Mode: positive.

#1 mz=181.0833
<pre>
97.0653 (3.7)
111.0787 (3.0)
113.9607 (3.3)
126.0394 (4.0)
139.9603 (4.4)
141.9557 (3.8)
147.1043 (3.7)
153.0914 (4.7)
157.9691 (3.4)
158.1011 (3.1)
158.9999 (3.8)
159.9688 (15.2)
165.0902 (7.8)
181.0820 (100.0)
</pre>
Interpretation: Best ion formula, uncertain: C8H14NaO3+. This scan alone may not settle the call. tR 59 s.

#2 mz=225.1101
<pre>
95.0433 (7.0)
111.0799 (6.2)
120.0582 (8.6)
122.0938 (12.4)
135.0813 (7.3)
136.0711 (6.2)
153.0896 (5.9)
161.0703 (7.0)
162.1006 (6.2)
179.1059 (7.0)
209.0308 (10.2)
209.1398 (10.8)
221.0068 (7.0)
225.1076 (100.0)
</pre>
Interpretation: Best ion formula, uncertain: C10H18NaO4+. This scan alone may not settle the call. tR 62 s.

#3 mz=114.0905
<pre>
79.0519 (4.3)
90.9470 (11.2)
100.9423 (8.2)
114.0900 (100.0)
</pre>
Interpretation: Reads as inorganic or metal-containing ion. This scan alone may not settle the call. tR 59 s.
